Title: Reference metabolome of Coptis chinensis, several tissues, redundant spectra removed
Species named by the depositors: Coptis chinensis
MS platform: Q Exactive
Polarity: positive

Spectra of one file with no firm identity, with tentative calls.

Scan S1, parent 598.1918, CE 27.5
[294.076] 5 C17H12NO4+
[295.084] 2
[306.076] 2
[308.055] 11 C17H10NO5+
[310.108] 2
[323.078] 18 C18H13NO5+•
[338.102] 100 C19H16NO5+
[500.155] 37 C25H26NO10+ loss of C5H6O2
[598.188] 2 C30H32NO12+ precursor
ID: Tentative composition C30H32NO12+.

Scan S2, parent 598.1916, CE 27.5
[247.096] 6 C14H15O4+
[294.076] 6 C17H12NO4+
[308.055] 11 C17H10NO5+
[310.108] 2
[323.079] 18 C18H13NO5+•
[338.102] 100 C19H16NO5+
[436.141] 7 C24H22NO7+
[500.156] 21 C25H26NO10+ loss of C5H6O2
[598.186] 6 C30H32NO12+ precursor
ID: Tentative composition C30H32NO12+.

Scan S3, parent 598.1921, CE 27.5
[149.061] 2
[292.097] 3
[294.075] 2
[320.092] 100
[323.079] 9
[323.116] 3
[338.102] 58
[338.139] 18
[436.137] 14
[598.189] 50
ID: Candidate ion formulas, none certain: C30H32NO12+ (score 0.68, explains 93%). Assuming C30H32NO12+: peaks explained: 338.139 C20H20NO4+, 338.102 C19H16NO5+, 320.092 C19H14NO4+.

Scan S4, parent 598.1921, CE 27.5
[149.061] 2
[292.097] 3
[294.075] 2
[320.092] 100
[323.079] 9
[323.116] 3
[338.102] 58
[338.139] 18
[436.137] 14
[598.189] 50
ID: Candidate ion formulas, none certain: C30H32NO12+ (score 0.68, explains 93%). Assuming C30H32NO12+: fragment formulas: 338.139 C20H20NO4+, 338.102 C19H16NO5+, 320.092 C19H14NO4+.

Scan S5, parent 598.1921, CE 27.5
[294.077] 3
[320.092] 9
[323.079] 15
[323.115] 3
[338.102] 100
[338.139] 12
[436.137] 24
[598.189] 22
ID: Candidate ion formulas, none certain: C30H32NO12+ (score 0.59, explains 96%). Assuming C30H32NO12+: main product ions: 338.139 C20H20NO4+, 338.102 C19H16NO5+, 320.092 C19H14NO4+.

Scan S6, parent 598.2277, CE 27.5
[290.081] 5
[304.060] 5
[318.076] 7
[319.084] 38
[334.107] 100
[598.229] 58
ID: Candidate ion formulas, none certain: C31H36NO11+ (score 0.61, explains 100%). Assuming C31H36NO11+: main product ions: 334.107 C20H16NO4+, 318.076 C19H12NO4+, 304.060 C18H10NO4+, 290.081 C18H12NO3+.

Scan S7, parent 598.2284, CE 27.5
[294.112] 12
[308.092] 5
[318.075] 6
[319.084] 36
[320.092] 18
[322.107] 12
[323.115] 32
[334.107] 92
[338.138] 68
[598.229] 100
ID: Candidate ion formulas, none certain: C31H36NO11+ (score 0.70, explains 100%). Assuming C31H36NO11+: fragment formulas: 338.138 C20H20NO4+, 334.107 C20H16NO4+, 322.107 C19H16NO4+, 320.092 C19H14NO4+, 318.075 C19H12NO4+, 308.092 C18H14NO4+, 294.112 C18H16NO3+.

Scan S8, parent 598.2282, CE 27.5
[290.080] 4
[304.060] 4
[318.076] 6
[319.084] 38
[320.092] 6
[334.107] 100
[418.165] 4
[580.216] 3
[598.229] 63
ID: Candidate ion formulas, none certain: C31H36NO11+ (score 0.86, explains 100%). The first would be C31H35NO11 as [M+H]+. Assuming C31H36NO11+: fragments: 334.107 C20H16NO4+, 320.092 C19H14NO4+, 318.076 C19H12NO4+, 304.060 C18H10NO4+.

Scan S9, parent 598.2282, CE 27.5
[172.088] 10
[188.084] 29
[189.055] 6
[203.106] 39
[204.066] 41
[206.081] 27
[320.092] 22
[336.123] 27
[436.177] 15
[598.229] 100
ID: Precursor loses C6H10O5 to 436.177. Candidate ion formulas, none certain: C31H36NO11+ (score 0.69, explains 96%). Assuming C31H36NO11+: main product ions: 436.177 C25H26NO6+, 336.123 C20H18NO4+, 320.092 C19H14NO4+, 206.081 C11H12NO3+, 204.066 C11H10NO3+, 203.106 C13H15O2+, 189.055 C11H9O3+.

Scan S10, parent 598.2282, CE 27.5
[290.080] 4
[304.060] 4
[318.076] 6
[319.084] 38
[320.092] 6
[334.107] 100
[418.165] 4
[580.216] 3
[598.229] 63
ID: Candidate ion formulas, none certain: C31H36NO11+ (score 0.86, explains 100%). The first would be C31H35NO11 as [M+H]+. Assuming C31H36NO11+: peaks explained: 334.107 C20H16NO4+, 320.092 C19H14NO4+, 318.076 C19H12NO4+, 304.060 C18H10NO4+.

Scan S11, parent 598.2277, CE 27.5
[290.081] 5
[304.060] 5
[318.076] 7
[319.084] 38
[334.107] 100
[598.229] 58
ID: Candidate ion formulas, none certain: C31H36NO11+ (score 0.61, explains 100%). Assuming C31H36NO11+: fragments: 334.107 C20H16NO4+, 318.076 C19H12NO4+, 304.060 C18H10NO4+, 290.081 C18H12NO3+.

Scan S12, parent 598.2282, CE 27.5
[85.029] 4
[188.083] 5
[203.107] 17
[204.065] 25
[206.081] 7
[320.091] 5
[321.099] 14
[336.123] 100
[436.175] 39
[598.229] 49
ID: Precursor loses C6H10O5 to 436.175. Candidate ion formulas, none certain: C31H36NO11+ (score 0.69, explains 88%). Assuming C31H36NO11+: assigned ions: 436.175 C25H26NO6+, 336.123 C20H18NO4+, 320.091 C19H14NO4+, 206.081 C11H12NO3+, 204.065 C11H10NO3+, 203.107 C13H15O2+, 85.029 C4H5O2+.

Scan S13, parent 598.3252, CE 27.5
[67.055] 50 C5H7+
[81.071] 76 C6H9+
[83.086] 24 C6H11+
[95.086] 73 C7H11+
[109.102] 44 C8H13+
[123.117] 23 C9H15+
[245.227] 40 C18H29+
[263.237] 100 C18H31O+
[337.274] 25 C21H37O3+
[355.284] 44 C21H39O4+
ID: A weak lead: SQMG 18:2, C27H48O11S, [M+NH4]+.

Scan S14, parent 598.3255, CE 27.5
[67.055] 58 C5H7+
[69.071] 34 C5H9+
[81.071] 85 C6H9+
[95.086] 71 C7H11+
[109.102] 40 C8H13+
[121.101] 27 C9H13+
[245.226] 51 C18H29+
[263.237] 100 C18H31O+
[337.274] 38 C21H37O3+
[355.285] 37 C21H39O4+
ID: A weak lead: SQMG 18:2, C27H48O11S, [M+NH4]+.

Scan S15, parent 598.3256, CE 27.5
[67.055] 58 C5H7+
[81.071] 77 C6H9+
[93.071] 27 C7H9+
[95.086] 75 C7H11+
[109.102] 51 C8H13+
[123.117] 29 C9H15+
[245.226] 48 C18H29+
[263.237] 100 C18H31O+
[337.274] 38 C21H37O3+
[355.285] 35 C21H39O4+
ID: A weak lead: SQMG 18:2, C27H48O11S, [M+NH4]+.
